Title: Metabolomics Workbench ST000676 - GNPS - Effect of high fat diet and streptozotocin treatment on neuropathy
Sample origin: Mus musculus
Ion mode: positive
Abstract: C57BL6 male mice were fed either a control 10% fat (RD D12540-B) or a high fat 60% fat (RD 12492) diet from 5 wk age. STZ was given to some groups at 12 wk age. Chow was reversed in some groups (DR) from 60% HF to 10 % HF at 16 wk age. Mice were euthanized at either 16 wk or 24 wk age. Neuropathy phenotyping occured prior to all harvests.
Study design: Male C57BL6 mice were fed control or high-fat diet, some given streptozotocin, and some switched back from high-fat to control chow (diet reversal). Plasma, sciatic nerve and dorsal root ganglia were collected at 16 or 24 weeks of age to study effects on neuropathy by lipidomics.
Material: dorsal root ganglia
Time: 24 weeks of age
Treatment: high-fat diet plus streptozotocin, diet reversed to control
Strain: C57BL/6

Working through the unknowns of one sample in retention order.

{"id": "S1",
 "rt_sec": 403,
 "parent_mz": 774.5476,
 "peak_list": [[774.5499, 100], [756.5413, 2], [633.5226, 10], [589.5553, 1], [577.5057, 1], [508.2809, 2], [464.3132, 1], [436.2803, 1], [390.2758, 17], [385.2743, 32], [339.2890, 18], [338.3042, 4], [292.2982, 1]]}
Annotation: Mass differences fit C2H8NO4P to 633.5226. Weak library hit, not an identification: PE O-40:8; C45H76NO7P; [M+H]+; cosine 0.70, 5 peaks. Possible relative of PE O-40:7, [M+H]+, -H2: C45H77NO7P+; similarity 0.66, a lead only.

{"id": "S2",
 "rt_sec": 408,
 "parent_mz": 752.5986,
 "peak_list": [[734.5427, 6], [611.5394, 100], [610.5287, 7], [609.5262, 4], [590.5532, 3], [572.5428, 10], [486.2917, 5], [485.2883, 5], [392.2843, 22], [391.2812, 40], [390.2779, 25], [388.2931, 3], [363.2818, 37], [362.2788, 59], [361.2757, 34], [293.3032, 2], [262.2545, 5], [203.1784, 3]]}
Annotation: Tentatively the lipid HexCer 36:0;O2 (C42H83NO8, [M+Na]+). A better scan would help confirm this.
Peak assignments: 361.2757 C26H35N+•; 609.5262 C41H69O3+

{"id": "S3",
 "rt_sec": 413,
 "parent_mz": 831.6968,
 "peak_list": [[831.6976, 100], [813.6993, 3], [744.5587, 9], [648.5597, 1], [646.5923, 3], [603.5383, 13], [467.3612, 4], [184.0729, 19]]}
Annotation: Best ion formula, uncertain: C47H96N2O7P+.
Peak assignments: 184.0729 C5H15NO4P+; 467.3612 C23H52N2O5P+; 646.5923 C38H81NO4P+; 831.6976 precursor

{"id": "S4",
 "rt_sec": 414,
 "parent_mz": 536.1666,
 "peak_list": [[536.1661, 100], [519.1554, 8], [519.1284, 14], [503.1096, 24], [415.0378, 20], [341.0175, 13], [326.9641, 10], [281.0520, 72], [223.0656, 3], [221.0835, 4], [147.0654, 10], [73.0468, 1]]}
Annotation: Likely siloxane background ion.

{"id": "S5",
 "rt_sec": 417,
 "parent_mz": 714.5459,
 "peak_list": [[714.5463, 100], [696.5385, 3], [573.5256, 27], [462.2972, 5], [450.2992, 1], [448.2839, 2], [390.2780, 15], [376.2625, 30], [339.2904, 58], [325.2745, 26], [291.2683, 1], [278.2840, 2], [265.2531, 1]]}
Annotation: Best ion formula, uncertain: C40H77NO7P+.
Peak assignments: 325.2745 C20H37O3+; 339.2904 C21H39O3+; 462.2972 C23H45NO6P+; 573.5256 C38H69O3+; 714.5463 precursor

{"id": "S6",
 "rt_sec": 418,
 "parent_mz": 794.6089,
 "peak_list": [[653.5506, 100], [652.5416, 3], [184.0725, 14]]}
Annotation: Tentatively the lipid PC O-38:5 (C46H84NO7P, [M+H]+).
Peak assignments: 184.0725 C5H15NO4P+

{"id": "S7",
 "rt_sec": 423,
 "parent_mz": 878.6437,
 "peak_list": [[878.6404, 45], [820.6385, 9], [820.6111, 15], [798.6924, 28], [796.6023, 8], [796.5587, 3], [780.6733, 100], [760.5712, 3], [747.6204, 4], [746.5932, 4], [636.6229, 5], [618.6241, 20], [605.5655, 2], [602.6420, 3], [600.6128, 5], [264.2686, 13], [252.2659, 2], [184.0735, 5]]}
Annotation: Tentatively the lipid SHexCer 41:1;O2 (C47H91NO11S, [M+H]+).
Peak assignments: 264.2686 C18H34N+; 780.6733 C47H90NO7+ (H2O4S lost); 878.6404 precursor

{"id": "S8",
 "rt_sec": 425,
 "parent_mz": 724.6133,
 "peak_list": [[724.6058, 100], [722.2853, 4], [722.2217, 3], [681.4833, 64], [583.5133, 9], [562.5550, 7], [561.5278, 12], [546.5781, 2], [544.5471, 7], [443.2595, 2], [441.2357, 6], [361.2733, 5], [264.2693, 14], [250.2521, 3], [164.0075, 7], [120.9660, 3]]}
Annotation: Composition C43H82NO7+; not identified further.
